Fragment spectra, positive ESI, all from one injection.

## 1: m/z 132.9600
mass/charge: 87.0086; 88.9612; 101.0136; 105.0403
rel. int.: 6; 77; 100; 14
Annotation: Likely inorganic or metal-containing ion. A better scan would help confirm this. (p = 0.78). Elutes at 708 s.

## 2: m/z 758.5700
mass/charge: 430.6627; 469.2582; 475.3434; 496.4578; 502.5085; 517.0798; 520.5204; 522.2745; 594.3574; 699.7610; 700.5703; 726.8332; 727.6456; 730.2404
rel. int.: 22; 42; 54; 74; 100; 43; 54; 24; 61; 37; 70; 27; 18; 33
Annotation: Tentatively the lipid PC 34:2 (C42H80NO8P, [M+H]+). Elutes at 708 s.

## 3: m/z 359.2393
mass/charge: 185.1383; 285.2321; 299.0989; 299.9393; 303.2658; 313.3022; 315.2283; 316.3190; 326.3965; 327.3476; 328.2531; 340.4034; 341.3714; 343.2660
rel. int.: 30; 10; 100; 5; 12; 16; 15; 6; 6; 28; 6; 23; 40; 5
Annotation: Likely siloxane background ion. A better scan would help confirm this. (p = 0.93). Elutes at 709 s.

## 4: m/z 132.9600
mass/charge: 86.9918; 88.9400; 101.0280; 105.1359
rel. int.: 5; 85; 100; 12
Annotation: Likely inorganic or metal-containing ion. A better scan would help confirm this. (p = 0.78). Elutes at 709 s.

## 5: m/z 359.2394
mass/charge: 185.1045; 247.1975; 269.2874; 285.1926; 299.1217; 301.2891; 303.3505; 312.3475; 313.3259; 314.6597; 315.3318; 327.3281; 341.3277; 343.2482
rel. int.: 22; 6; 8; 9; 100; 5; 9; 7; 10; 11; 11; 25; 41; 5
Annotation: Likely siloxane background ion. A better scan would help confirm this. (p = 0.93). Elutes at 710 s.

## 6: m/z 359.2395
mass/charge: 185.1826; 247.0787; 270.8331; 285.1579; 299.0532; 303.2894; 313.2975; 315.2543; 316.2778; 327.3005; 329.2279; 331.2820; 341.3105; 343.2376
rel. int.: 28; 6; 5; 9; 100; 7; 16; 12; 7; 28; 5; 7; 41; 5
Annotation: Likely siloxane background ion. A better scan would help confirm this. (p = 0.93). Elutes at 711 s.

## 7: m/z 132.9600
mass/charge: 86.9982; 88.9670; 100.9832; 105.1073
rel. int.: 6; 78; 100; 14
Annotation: Likely inorganic or metal-containing ion. (p = 0.65). Elutes at 711 s.

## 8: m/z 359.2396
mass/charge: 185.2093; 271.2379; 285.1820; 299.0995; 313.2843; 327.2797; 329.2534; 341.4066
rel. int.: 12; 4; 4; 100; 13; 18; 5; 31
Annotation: Likely siloxane background ion. A better scan would help confirm this. (p = 0.93). Elutes at 711 s.

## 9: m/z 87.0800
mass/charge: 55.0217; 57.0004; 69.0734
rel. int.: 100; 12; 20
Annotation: Best ion formula, uncertain: C5H11O+. A better scan would help confirm this. Some main peaks are unassigned, so the spectrum may be mixed. Elutes at 712 s.

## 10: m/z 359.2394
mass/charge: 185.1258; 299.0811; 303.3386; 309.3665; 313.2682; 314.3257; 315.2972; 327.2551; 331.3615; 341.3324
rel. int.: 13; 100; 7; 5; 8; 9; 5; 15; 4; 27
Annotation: Likely siloxane background ion. A better scan would help confirm this. (p = 0.93). Elutes at 713 s.

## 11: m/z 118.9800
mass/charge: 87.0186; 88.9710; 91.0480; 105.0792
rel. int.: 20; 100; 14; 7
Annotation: Likely inorganic or metal-containing ion. A better scan would help confirm this. (p = 0.78). Elutes at 713 s.

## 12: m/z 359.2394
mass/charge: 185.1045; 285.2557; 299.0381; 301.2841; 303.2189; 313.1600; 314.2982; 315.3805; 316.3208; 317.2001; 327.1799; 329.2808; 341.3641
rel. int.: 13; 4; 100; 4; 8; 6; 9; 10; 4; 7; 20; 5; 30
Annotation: Likely siloxane background ion. A better scan would help confirm this. (p = 0.93). Elutes at 714 s.

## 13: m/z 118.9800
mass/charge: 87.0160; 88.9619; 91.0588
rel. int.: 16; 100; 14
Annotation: Likely inorganic or metal-containing ion. A better scan would help confirm this. (p = 0.78). Elutes at 714 s.

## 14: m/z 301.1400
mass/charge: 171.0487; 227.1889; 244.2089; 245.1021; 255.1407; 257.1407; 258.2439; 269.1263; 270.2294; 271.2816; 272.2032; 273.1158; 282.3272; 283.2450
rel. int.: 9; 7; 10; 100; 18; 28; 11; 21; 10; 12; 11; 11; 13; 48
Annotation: Best ion formula, uncertain: C16H22NaO4+. This ion alone may not settle the call. Some main peaks are unassigned, so the spectrum may be mixed. Elutes at 715 s.

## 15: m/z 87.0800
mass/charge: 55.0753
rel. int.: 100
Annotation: Composition C5H11O+; not identified further. A better scan would help confirm this. Some main peaks are unassigned, so the spectrum may be mixed. Elutes at 715 s.

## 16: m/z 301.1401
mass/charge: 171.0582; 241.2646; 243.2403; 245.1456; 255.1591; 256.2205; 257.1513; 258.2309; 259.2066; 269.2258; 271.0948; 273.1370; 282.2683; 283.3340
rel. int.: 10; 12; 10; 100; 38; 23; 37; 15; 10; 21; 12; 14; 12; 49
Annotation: Best ion formula, uncertain: C16H22NaO4+. This ion alone may not settle the call. Some main peaks are unassigned, so the spectrum may be mixed. Elutes at 716 s.

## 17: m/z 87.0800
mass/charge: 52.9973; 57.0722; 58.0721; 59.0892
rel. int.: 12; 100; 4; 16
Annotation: Best ion formula, uncertain: C5H11O+. A better scan would help confirm this. Elutes at 716 s.

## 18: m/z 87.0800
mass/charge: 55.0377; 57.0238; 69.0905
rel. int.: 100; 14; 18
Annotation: Best ion formula, uncertain: C5H11O+. A better scan would help confirm this. Some main peaks are unassigned, so the spectrum may be mixed. Elutes at 717 s.

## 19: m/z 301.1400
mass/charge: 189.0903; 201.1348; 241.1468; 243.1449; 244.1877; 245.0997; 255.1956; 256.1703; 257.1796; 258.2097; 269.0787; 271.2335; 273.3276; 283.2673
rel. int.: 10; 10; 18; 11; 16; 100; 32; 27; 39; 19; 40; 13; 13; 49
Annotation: Composition C16H22NaO4+; not identified further. This ion alone may not settle the call. Some main peaks are unassigned, so the spectrum may be mixed. Elutes at 717 s.

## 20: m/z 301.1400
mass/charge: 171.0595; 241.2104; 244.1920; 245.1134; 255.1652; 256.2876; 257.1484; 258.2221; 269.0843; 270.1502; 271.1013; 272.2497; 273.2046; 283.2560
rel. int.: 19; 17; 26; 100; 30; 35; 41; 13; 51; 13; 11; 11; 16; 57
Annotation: Composition C16H22NaO4+; not identified further. This ion alone may not settle the call. Some main peaks are unassigned, so the spectrum may be mixed. Elutes at 718 s.

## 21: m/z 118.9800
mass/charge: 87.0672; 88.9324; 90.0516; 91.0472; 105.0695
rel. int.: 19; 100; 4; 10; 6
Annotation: Likely inorganic or metal-containing ion. A better scan would help confirm this. (p = 0.78). Elutes at 719 s.

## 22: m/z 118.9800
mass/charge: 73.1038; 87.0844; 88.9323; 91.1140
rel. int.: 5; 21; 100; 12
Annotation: Likely inorganic or metal-containing ion. A better scan would help confirm this. (p = 0.78). Elutes at 720 s.

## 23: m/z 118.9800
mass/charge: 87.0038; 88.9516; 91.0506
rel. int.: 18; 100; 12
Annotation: Likely inorganic or metal-containing ion. A better scan would help confirm this. (p = 0.78). Elutes at 722 s.

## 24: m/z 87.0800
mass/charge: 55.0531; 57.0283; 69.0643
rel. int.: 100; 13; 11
ion: C4H7+ (loss of CH4O); -; -
Annotation: Ion C5H11O+, likely [M+H]+ of C5H10O; structure open. Class: Organooxygen compounds. A better scan would help confirm this. (p = 0.85). Elutes at 723 s.
Possible structures for C5H10O [M+H]+ (probability): Isovaleraldehyde, CC(C)CC=O: 0.14; 2-methylbutanal, CCC(C)C=O: 0.07; 2-methyl-3-buten-2-ol, C=CC(C)(C)O: 0.05; 2-penten-1-ol, CCC=CCO: 0.03; not listed: 0.71

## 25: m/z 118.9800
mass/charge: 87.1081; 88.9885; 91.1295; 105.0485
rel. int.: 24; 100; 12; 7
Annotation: Likely inorganic or metal-containing ion. A better scan would help confirm this. (p = 0.78). Elutes at 723 s.

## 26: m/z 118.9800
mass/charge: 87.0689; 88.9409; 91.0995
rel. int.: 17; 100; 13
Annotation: Likely inorganic or metal-containing ion. A better scan would help confirm this. (p = 0.78). Elutes at 725 s.

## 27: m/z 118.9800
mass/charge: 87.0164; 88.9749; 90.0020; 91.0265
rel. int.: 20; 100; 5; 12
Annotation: Likely inorganic or metal-containing ion. A better scan would help confirm this. (p = 0.78). Elutes at 727 s.

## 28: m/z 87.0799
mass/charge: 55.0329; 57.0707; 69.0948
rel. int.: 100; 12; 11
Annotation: Composition C5H11O+; not identified further. A better scan would help confirm this. Some main peaks are unassigned, so the spectrum may be mixed. Elutes at 731 s.

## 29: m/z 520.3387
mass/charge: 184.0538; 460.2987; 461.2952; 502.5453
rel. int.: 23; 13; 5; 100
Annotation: Best ion formula, uncertain: C26H51NO7P+. A better scan would help confirm this. Some main peaks are unassigned, so the spectrum may be mixed. Elutes at 740 s.

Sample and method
Sample origin: Homo sapiens
Mass spectrometer: LTQ Orbitrap Velos (Thermo Scientific)
Preparation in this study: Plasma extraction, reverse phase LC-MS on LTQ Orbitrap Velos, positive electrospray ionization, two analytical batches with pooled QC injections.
Sample metadata: material: maternal plasma
Data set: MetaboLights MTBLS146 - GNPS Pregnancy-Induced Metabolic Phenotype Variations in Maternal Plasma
Tags: Homo sapiens
